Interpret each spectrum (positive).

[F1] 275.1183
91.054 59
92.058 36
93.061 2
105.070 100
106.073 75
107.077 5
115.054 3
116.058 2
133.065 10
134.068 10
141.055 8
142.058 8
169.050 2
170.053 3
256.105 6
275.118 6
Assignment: By mass alone: 105.070 C8H9+, 91.054 C7H7+. Commonly read as 91.054 (benzyl or tropylium), though other structures fit. RT 10.2 min.

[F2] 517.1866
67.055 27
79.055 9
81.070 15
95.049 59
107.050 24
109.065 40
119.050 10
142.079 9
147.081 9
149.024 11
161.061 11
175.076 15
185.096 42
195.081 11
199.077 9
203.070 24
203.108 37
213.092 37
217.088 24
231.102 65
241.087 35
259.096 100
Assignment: Best ion formula, uncertain: C30H29O8+. Confidence 0.54. RT 10.0 min.
Peak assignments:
m/z 259.096 C15H15O4+
m/z 241.087 C15H13O3+
m/z 231.102 C14H15O3+
m/z 213.092 C14H13O2+
m/z 203.108 C13H15O2+
m/z 203.070 C12H11O3+
m/z 195.081 C14H11O+
m/z 185.096 C13H13O+
m/z 175.076 C11H11O2+
m/z 161.061 C10H9O2+
m/z 149.024 C8H5O3+
m/z 147.081 C10H11O+
m/z 119.050 C8H7O+
m/z 109.065 C7H9O+
m/z 107.050 C7H7O+
m/z 95.049 C6H7O+
m/z 81.070 C6H9+
m/z 79.055 C6H7+
m/z 67.055 C5H7+

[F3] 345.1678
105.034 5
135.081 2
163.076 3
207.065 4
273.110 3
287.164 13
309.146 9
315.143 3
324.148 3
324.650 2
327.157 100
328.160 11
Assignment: Likely formula C18H26O5 ([M+Na]+, ion C18H26NaO5+). Confidence 0.87. RT 10.6 min.
Peak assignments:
m/z 327.157 C18H24NaO4+ (loss of H2O)
m/z 287.164 C18H23O3+ (loss of H3NaO2)
m/z 105.034 C7H5O+

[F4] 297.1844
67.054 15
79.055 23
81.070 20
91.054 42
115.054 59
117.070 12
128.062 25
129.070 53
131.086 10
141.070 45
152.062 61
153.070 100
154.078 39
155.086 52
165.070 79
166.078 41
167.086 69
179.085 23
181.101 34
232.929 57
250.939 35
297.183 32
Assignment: Best ion formula, uncertain: C20H25O2+. Confidence 0.54. RT 10.4 min.
Peak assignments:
m/z 297.183 C20H25O2+ precursor
m/z 181.101 C14H13+
m/z 179.085 C14H11+
m/z 167.086 C13H11+
m/z 166.078 C13H10+•
m/z 165.070 C13H9+
m/z 155.086 C12H11+
m/z 154.078 C12H10+•
m/z 153.070 C12H9+
m/z 152.062 C12H8+•
m/z 141.070 C11H9+
m/z 131.086 C10H11+
m/z 129.070 C10H9+
m/z 128.062 C10H8+•
m/z 117.070 C9H9+
m/z 115.054 C9H7+
m/z 91.054 C7H7+
m/z 81.070 C6H9+
m/z 79.055 C6H7+
m/z 67.054 C5H7+

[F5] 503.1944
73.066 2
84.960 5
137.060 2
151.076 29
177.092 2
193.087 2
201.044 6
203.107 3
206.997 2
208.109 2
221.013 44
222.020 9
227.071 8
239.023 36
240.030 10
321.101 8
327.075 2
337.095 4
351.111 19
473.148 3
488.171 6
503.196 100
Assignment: Tentative formulas, best first: C23H35O10S+ (score 0.33, explains 91%). RT 10.5 min.

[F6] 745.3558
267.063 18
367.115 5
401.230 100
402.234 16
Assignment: Tentative formulas, best first: C36H58O14P+ (score 0.19, explains 100%). RT 9.3 min.

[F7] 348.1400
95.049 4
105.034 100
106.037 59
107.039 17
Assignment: Tentative formulas, best first: C13H22N3O8+ (score 0.39, explains 76%). RT 9.7 min.

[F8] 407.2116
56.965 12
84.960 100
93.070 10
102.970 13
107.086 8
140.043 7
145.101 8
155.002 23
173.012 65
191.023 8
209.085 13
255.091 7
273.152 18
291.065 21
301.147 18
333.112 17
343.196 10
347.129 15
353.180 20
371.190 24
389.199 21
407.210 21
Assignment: Neutral losses: 2 H2O to 371.190, 3 H2O to 353.180. By mass alone: 145.101 C11H13+, 107.086 C8H11+, 93.070 C7H9+. RT 10.0 min.

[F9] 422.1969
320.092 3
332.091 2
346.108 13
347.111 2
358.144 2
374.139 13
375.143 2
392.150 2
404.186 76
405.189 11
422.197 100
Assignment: Likely formula C25H27NO5 ([M+H]+, ion C25H28NO5+). Confidence 0.83. RT 10.0 min.
Peak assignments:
m/z 422.197 C25H28NO5+ precursor
m/z 404.186 C25H26NO4+ (loss of H2O)
m/z 374.139 C23H20NO4+ (loss of C2H8O)

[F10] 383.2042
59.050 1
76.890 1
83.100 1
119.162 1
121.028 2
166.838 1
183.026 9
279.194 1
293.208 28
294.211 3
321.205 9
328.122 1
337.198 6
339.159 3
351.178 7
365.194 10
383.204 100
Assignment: [M+Na]+ of C18H32O7; a weak lead is CCCCCCCCCCC(C(=O)O)C(O)(CCC(=O)OC)C(=O)O or something close to it. Class: Carboxylic acids and derivatives. Confidence 0.58. RT 9.7 min.
Peak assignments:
m/z 383.204 C18H32NaO7+ precursor
m/z 365.194 C18H30NaO6+ (loss of H2O)
m/z 351.178 C17H28NaO6+ (loss of CH4O)
m/z 337.198 C17H30NaO5+ (loss of CH2O2)
m/z 321.205 C17H30NaO4+ (loss of CH2O3)
m/z 293.208 C16H30NaO3+ (loss of C2H2O4)
m/z 279.194 C15H28NaO3+
m/z 183.026 C6H8NaO5+
m/z 121.028 C7H5O2+
m/z 59.050 C3H7O+
Chance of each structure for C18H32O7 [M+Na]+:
28% CCCCCCCCCCC(C(=O)O)C(O)(CCC(=O)OC)C(=O)O
6% 2-(6-ethoxycarbonylundecan-6-yl)-2-hydroxybutanedioic acid, CCCCCC(CCCCC)(C(=O)OCC)C(O)(CC(=O)O)C(=O)O
3% 3,5-diethyl-4-hydroxyundecane-2,3,4-tricarboxylic acid, CCCCCCC(CC)(C(=O)O)C(O)(C(=O)O)C(CC)(CC)C(=O)O
63% something else

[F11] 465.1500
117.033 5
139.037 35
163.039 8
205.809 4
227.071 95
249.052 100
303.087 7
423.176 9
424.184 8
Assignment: Likely formula C24H26O8 ([M+Na]+, ion C24H26NaO8+). Class: Coumarins and derivatives. Confidence 0.85. RT 10.2 min.
Peak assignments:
m/z 303.087 C16H15O6+
m/z 249.052 C14H10NaO3+
m/z 227.071 C14H11O3+
m/z 163.039 C9H7O3+
m/z 139.037 C5H8NaO3+
m/z 117.033 C8H5O+

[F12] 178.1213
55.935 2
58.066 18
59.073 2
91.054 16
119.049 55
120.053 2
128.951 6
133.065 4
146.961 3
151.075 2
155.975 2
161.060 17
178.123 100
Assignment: By mass alone: 91.054 C7H7+, 58.066 C3H8N+. Commonly read as 91.054 (benzyl or tropylium), though other structures fit. RT 10.5 min.

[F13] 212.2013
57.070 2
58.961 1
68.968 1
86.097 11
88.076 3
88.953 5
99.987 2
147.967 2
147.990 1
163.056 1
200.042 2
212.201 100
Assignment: Likely formula C13H25NO ([M+H]+, ion C13H26NO+). RT 10.2 min.

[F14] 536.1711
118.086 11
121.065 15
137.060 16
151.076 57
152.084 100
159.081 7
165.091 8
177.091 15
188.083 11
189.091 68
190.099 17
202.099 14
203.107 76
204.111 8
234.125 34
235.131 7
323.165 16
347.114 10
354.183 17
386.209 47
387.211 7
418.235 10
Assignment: Tentative formulas, best first: C27H31NNaO7S+ (score 0.21, explains 94%). By mass alone: 121.065 C8H9O+, 118.086 C5H12NO2+. RT 10.5 min.

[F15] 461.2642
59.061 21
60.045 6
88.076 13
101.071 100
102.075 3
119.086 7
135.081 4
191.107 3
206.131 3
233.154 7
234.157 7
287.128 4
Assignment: Tentative formulas, best first: C25H37N2O6+ (score 0.49, explains 92%). By mass alone: 119.086 C9H11+, 101.071 C4H9N2O+, 88.076 C4H10NO+, 60.045 C2H6NO+, 59.061 C2H7N2+. RT 10.7 min.

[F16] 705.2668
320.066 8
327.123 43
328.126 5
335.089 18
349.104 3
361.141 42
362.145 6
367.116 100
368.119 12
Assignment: Tentative formulas, best first: C37H41N2O12+ (score 0.08, explains 98%). RT 9.7 min.

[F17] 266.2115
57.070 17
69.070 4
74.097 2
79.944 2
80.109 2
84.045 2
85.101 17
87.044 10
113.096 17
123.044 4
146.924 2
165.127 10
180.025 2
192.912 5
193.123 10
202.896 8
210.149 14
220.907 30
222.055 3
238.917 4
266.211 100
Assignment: Best ion formula, uncertain: C16H28NO2+. Confidence 0.60. RT 10.2 min.
Peak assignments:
m/z 266.211 C16H28NO2+ precursor
m/z 210.149 C12H20NO2+ (loss of C4H8)
m/z 193.123 C12H17O2+ (loss of C4H11N)
m/z 165.127 C11H17O+
m/z 123.044 C7H7O2+
m/z 113.096 C7H13O+
m/z 87.044 C4H7O2+
m/z 85.101 C6H13+
m/z 84.045 C4H6NO+
m/z 74.097 C4H12N+
m/z 69.070 C5H9+
m/z 57.070 C4H9+

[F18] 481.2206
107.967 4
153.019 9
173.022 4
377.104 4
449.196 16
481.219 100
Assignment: The ion is C26H34NaO7+. This ion alone may not settle the call. RT 10.7 min.

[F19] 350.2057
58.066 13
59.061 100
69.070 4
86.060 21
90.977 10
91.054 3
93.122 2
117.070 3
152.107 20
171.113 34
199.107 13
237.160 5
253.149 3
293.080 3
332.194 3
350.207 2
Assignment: Tentative formulas, best first: C16H29N3NaO4+ (score 0.09, explains 83%). By mass alone: 171.113 C8H15N2O2+, 152.107 C9H14NO+, 86.060 C4H8NO+, 59.061 C2H7N2+, 58.066 C3H8N+. RT 10.1 min.

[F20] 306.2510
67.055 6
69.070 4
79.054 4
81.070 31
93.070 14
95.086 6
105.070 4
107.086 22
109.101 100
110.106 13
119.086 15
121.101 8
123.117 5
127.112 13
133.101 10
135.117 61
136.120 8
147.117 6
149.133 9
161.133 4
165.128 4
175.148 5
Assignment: By mass alone: 127.112 C8H15O+, 123.117 C9H15+, 109.101 C8H13+, 95.086 C7H11+, 93.070 C7H9+, 81.070 C6H9+, 67.055 C5H7+. RT 9.8 min.

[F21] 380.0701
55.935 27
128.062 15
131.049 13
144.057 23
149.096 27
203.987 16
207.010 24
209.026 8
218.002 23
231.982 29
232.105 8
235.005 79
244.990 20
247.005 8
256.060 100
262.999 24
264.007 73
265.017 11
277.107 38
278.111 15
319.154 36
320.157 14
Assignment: Tentative formulas, best first: C19H14N3O4S+ (score 0.41, explains 76%); C16H15FN3O5S+ (score 0.16, explains 82%). By mass alone: 149.096 C10H13O+. RT 9.9 min.

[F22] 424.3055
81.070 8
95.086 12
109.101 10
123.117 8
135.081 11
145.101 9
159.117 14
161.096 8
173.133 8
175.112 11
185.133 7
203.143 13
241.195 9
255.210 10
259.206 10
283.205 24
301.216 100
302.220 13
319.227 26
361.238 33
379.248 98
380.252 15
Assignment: The ion is C24H42NO5+. Confidence 0.92. RT 9.3 min.
Peak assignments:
m/z 379.248 C22H35O5+ (loss of C2H7N)
m/z 361.238 C22H33O4+ (loss of C2H9NO)
m/z 319.227 C20H31O3+
m/z 259.206 C18H27O+
m/z 203.143 C14H19O+
m/z 185.133 C14H17+
m/z 175.112 C12H15O+
m/z 173.133 C13H17+
m/z 161.096 C11H13O+
m/z 159.117 C12H15+
m/z 145.101 C11H13+
m/z 135.081 C9H11O+
m/z 123.117 C9H15+
m/z 109.101 C8H13+
m/z 95.086 C7H11+
m/z 81.070 C6H9+

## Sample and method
Instrument: Q-Exactive plus
Run type: standard
Method: MS1 resolution 17K, TOP4
Dose: concentration level 1
Material: NIH standard mixture
Data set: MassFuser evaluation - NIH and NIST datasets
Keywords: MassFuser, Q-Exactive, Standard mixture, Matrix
